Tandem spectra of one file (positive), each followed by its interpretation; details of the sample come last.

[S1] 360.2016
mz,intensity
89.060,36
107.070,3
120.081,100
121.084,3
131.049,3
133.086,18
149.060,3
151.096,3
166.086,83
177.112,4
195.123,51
Candidate ion formulas, none certain: C17H30NO7+ (90% of fragment height). If C17H30NO7+: peaks explained: 195.123 C8H19O5+, 166.086 C9H12NO2+, 89.060 C4H9O2+. Eluted at 0.5 min.

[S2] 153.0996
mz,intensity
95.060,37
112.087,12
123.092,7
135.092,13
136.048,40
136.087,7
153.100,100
Ion formula C6H14N2NaO+; adduct and structure open. Another ion of the same compound would help confirm this. Eluted at 0.3 min.

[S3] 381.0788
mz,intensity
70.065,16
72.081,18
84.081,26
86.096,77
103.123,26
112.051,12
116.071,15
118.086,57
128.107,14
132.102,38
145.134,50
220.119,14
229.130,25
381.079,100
By mass alone: 145.134 C7H17N2O+, 132.102 C6H14NO2+, 128.107 C7H14NO+, 118.086 C5H12NO2+, 116.071 C5H10NO2+, 112.051 C4H6N3O+, 103.123 C5H15N2+, 86.096 C5H12N+, 84.081 C5H10N+, 72.081 C4H10N+, 70.065 C4H8N+. Possible markers: 86.096 (leucine or isoleucine immonium), 84.081 (lysine or pipecolate immonium), 70.065 (proline immonium). Eluted at 0.3 min.

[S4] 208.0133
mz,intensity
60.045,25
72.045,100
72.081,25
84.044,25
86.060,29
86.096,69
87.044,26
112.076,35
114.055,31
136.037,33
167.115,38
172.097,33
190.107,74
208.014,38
Likely inorganic or metal-containing ion. This scan alone may not settle the call. (p = 0.78). Eluted at 0.3 min.

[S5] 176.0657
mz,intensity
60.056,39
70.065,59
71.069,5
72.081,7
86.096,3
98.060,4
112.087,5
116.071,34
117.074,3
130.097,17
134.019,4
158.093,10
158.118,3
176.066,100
Candidate ion formulas, none certain: C5H10N3O4+ (54% of fragment height). By mass alone: 98.060 C5H8NO+. Eluted at 0.3 min.

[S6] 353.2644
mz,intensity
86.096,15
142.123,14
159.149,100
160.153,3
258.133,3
Candidate ion formulas, none certain: C16H37N2O6+ (78% of fragment height). By mass alone: 159.149 C8H19N2O+, 142.123 C8H16NO+, 86.096 C5H12N+. Eluted at 0.4 min.

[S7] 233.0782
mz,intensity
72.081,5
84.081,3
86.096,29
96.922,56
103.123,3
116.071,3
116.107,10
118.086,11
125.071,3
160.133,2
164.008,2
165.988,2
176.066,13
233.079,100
By mass alone: 118.086 C5H12NO2+, 116.107 C6H14NO+, 86.096 C5H12N+, 84.081 C5H10N+, 72.081 C4H10N+. Possible markers: 86.096 (leucine or isoleucine immonium). Eluted at 0.3 min.

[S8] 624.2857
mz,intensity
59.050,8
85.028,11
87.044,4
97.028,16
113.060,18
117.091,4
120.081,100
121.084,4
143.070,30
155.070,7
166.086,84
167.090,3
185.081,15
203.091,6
Candidate ion formulas, none certain: C27H46NO15+ (94% of fragment height). If right, neutral C27H42O15, [M+NH4]+. If C27H46NO15+: assigned ions: 203.091 C9H15O5+, 185.081 C9H13O4+, 166.086 C9H12NO2+, 155.070 C8H11O3+, 143.070 C7H11O3+, 113.060 C6H9O2+, 97.028 C5H5O2+, 87.044 C4H7O2+, 85.028 C4H5O2+, 59.050 C3H7O+. Eluted at 0.5 min.

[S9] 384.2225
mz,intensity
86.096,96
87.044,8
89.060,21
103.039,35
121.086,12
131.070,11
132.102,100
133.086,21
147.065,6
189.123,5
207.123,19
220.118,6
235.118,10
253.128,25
Candidate ion formulas, none certain: C16H34NO9+ (89% of fragment height). If C16H34NO9+: fragment formulas: 253.128 C10H21O7+, 235.118 C10H19O6+, 220.118 C9H18NO5+, 207.123 C9H19O5+, 147.065 C6H11O4+, 131.070 C6H11O3+, 121.086 C5H13O3+, 103.039 C4H7O3+, 89.060 C4H9O2+, 87.044 C4H7O2+. Eluted at 0.4 min.

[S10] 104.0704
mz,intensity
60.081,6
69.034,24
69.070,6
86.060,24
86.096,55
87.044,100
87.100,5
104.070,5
Likely gamma-Aminobutyric acid, NCCCC(=O)O (C4H9NO2, [M+H]+). Likely class: Carboxylic acids and derivatives. (p = 0.75). Eluted at 0.3 min.
Assigned peaks: 60.081 C3H10N+ (loss of CO2); 69.034 C4H5O+ (loss of H2O + NH3); 86.060 C4H8NO+ (loss of H2O); 87.044 C4H7O2+ (loss of NH3); 104.070 C4H10NO2+ (precursor)
Possible structures for C4H9NO2 [M+H]+ (probability): gamma-Aminobutyric acid, NCCCC(=O)O (75%); not listed (25%)

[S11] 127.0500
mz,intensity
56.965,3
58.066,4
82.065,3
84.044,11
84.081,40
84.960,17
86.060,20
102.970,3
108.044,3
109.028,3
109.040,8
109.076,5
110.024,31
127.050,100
Likely Thymine, Cc1cnc(O)nc1O (C5H6N2O2, [M+H]+). Eluted at 0.4 min.

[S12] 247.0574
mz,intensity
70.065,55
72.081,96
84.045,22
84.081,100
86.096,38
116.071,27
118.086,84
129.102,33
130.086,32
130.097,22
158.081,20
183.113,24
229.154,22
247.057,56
Candidate ion formulas, none certain: C9H15N2O2S2+ (73% of fragment height). By mass alone: 158.081 C7H12NO3+, 130.097 C5H12N3O+, 130.086 C6H12NO2+, 118.086 C5H12NO2+, 116.071 C5H10NO2+, 86.096 C5H12N+, 84.081 C5H10N+, 84.045 C4H6NO+, 72.081 C4H10N+, 70.065 C4H8N+. Possible markers: 86.096 (leucine or isoleucine immonium), 84.081 (lysine or pipecolate immonium), 84.045 (glutamate or glutamine fragment). Eluted at 0.3 min.

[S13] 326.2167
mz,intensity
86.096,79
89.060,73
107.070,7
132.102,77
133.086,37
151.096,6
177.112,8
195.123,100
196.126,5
Best ion formula, uncertain: C14H32NO7+. Another ion of the same compound would help confirm this. (p = 0.64). Eluted at 0.4 min.
Assigned peaks: 86.096 C5H12N+; 89.060 C4H9O2+; 107.070 C4H11O3+; 132.102 C6H14NO2+; 151.096 C6H15O4+; 177.112 C8H17O4+; 195.123 C8H19O5+

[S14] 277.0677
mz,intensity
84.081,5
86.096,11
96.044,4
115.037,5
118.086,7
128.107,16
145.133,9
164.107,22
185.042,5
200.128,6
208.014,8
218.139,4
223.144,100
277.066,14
By mass alone: 128.107 C7H14NO+, 118.086 C5H12NO2+, 86.096 C5H12N+. Eluted at 0.3 min.

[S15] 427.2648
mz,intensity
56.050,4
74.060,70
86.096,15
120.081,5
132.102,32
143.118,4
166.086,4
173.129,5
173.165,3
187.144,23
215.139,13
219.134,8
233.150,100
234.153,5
Candidate ion formulas, none certain: C18H39N2O9+ (94% of fragment height). By mass alone: 132.102 C6H14NO2+, 120.081 C8H10N+, 86.096 C5H12N+, 74.060 C3H8NO+. Possible markers: 86.096 (leucine or isoleucine immonium). Eluted at 0.5 min.

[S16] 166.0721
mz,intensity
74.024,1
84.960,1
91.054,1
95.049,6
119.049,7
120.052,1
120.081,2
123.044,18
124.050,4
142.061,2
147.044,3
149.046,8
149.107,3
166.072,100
Best ion formula, uncertain: C6H8N5O+. Eluted at 0.4 min.

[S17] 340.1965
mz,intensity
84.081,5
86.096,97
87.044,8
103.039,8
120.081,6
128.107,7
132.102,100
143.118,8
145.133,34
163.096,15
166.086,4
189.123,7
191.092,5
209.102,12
Best ion formula, uncertain: C14H30NO8+. (p = 0.66). Eluted at 0.4 min.
Assigned peaks: 84.081 C5H10N+; 86.096 C5H12N+; 87.044 C4H7O2+; 103.039 C4H7O3+; 120.081 C8H10N+; 128.107 C7H14NO+; 132.102 C6H14NO2+; 163.096 C7H15O4+; 166.086 C9H12NO2+; 191.092 C8H15O5+; 209.102 C8H17O6+

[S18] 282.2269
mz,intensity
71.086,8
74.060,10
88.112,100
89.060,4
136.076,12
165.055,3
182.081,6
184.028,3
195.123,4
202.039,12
Best ion formula, uncertain: C13H32NO5+. The call may need more than this one scan. (p = 0.59). Eluted at 0.5 min.
Assigned peaks: 71.086 C5H11+; 89.060 C4H9O2+

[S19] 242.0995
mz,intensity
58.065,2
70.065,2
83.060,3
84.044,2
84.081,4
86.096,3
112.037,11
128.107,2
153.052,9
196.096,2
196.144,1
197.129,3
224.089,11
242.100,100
Likely pantothenic acid, CC(C)(CO)C(O)C(=O)NCCC(=O)O (C9H17NO5, [M+Na]+). Likely class: Organooxygen compounds. (p = 0.85). Eluted at 0.4 min.
Assigned peaks: 58.065 C3H8N+; 70.065 C4H8N+; 84.044 C4H6NO+; 84.081 C5H10N+; 86.096 C5H12N+; 112.037 C3H7NNaO2+; 128.107 C7H14NO+; 153.052 C6H10NaO3+ (loss of C3H7NO2); 224.089 C9H15NNaO4+ (loss of H2O); 242.100 C9H17NNaO5+ (precursor)
Possible structures for C9H17NO5 [M+Na]+ (probability): pantothenic acid, CC(C)(CO)C(O)C(=O)NCCC(=O)O (85%); not listed (15%)

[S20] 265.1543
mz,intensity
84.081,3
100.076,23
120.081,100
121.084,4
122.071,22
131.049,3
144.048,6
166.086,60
Tentatively 2-(5-aminopentanoylamino)-3-phenylpropanoic acid, NCCCCC(=O)NC(Cc1ccccc1)C(=O)O or a related isomer (C14H20N2O3, [M+H]+). Likely class: Carboxylic acids and derivatives. (p = 0.51). Eluted at 0.5 min.
Assigned peaks: 100.076 C5H10NO+; 120.081 C8H10N+; 166.086 C9H12NO2+ (loss of C5H9NO)
Possible structures for C14H20N2O3 [M+H]+ (probability): 2-(5-aminopentanoylamino)-3-phenylpropanoic acid, NCCCCC(=O)NC(Cc1ccccc1)C(=O)O (24%); 2-(4-aminopentanoylamino)-3-phenylpropanoic acid, CC(N)CCC(=O)NC(Cc1ccccc1)C(=O)O (11%); 2-[(4-amino-2-methylbutanoyl)amino]-3-phenylpropanoic acid, CC(CCN)C(=O)NC(Cc1ccccc1)C(=O)O (4%); not listed (61%)

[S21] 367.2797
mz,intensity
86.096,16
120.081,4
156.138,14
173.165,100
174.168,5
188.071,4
Candidate ion formulas, none certain: C17H39N2O6+ (90% of fragment height). By mass alone: 173.165 C9H21N2O+, 156.138 C9H18NO+, 86.096 C5H12N+. Possible markers: 86.096 (leucine or isoleucine immonium). Eluted at 0.5 min.

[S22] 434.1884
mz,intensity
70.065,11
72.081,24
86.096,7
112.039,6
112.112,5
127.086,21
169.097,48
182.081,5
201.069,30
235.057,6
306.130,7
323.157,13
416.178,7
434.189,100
Ion C17H32N5O4S2+, likely [M+H]+ of C17H31N5O4S2; structure open. (p = 0.87). Eluted at 0.4 min.
Assigned peaks: 70.065 C4H8N+; 72.081 C4H10N+; 86.096 C5H12N+; 112.039 C5H6NO2+; 112.112 C7H14N+; 127.086 C6H11N2O+; 169.097 C8H13N2O2+; 182.081 C9H12NO3+; 306.130 C12H24N3O2S2+; 323.157 C12H27N4O2S2+; 416.178 C17H30N5O3S2+ (loss of H2O); 434.189 C17H32N5O4S2+ (precursor)

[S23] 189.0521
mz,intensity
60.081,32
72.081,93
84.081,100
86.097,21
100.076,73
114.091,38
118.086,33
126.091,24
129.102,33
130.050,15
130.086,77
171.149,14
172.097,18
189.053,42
By mass alone: 130.050 C5H8NO3+, 100.076 C5H10NO+, 84.081 C5H10N+, 72.081 C4H10N+, 60.081 C3H10N+. Possible markers: 84.081 (lysine or pipecolate immonium). Eluted at 0.3 min.

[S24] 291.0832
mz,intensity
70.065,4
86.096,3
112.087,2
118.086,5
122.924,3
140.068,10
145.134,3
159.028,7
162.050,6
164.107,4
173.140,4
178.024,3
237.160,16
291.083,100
By mass alone: 118.086 C5H12NO2+, 112.087 C5H10N3+, 86.096 C5H12N+, 70.065 C4H8N+. Possible markers: 86.096 (leucine or isoleucine immonium), 70.065 (proline immonium). Eluted at 0.3 min.

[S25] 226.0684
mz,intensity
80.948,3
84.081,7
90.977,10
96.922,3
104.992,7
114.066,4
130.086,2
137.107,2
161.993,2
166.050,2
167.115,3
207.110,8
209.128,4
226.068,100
Best ion formula, uncertain: C8H13NNaO5+. This scan alone may not settle the call. Eluted at 0.3 min.

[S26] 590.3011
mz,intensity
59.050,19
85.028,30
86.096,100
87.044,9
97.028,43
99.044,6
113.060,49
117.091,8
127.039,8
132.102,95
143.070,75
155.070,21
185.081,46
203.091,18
Candidate ion formulas, none certain: C24H48NO15+ (100% of fragment height). If C24H48NO15+: peaks explained: 203.091 C9H15O5+, 185.081 C9H13O4+, 155.070 C8H11O3+, 143.070 C7H11O3+, 127.039 C6H7O3+, 117.091 C6H13O2+, 113.060 C6H9O2+, 99.044 C5H7O2+, 97.028 C5H5O2+, 87.044 C4H7O2+, 85.028 C4H5O2+, 59.050 C3H7O+. Eluted at 0.4 min.

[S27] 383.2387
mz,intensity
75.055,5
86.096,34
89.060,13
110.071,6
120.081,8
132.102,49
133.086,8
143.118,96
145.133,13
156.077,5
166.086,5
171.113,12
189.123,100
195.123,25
By mass alone: 171.113 C8H15N2O2+, 156.077 C6H10N3O2+, 145.133 C7H17N2O+, 143.118 C7H15N2O+, 132.102 C6H14NO2+, 120.081 C8H10N+, 110.071 C5H8N3+, 89.060 C4H9O2+, 86.096 C5H12N+. Possible markers: 86.096 (leucine or isoleucine immonium). Eluted at 0.5 min.

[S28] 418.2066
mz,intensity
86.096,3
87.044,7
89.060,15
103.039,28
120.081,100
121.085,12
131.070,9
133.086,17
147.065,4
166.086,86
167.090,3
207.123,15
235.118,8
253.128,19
Candidate ion formulas, none certain: C19H32NO9+ (95% of fragment height). If right, neutral C19H28O9, [M+NH4]+. If C19H32NO9+: main product ions: 253.128 C10H21O7+, 235.118 C10H19O6+, 207.123 C9H19O5+, 166.086 C9H12NO2+, 147.065 C6H11O4+, 131.070 C6H11O3+, 103.039 C4H7O3+, 89.060 C4H9O2+, 87.044 C4H7O2+. Eluted at 0.5 min.

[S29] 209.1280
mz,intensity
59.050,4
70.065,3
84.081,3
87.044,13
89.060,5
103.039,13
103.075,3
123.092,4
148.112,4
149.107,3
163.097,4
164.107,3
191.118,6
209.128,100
Best ion formula, uncertain: C11H17N2O2+. (p = 0.78). Eluted at 0.5 min.
Assigned peaks: 59.050 C3H7O+; 70.065 C4H8N+; 84.081 C5H10N+; 87.044 C4H7O2+; 103.075 C5H11O2+; 123.092 C7H11N2+ (loss of C4H6O2); 148.112 C10H14N+ (loss of CH3NO2); 149.107 C9H13N2+ (loss of C2H4O2); 164.107 C10H14NO+ (loss of CH3NO); 191.118 C11H15N2O+ (loss of H2O); 209.128 C11H17N2O2+ (precursor)

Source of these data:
Sample origin: Homo sapiens
Instrument: Q Exactive
Study design: Untargeted metabolomics of stool from healthy participants, part of a study of eating behavior development.
This injection: extract: ethanol-water (9:1); clinical group: healthy; material: stool; method: C18 RP-UHPLC, Q Exactive, positive mode
Project: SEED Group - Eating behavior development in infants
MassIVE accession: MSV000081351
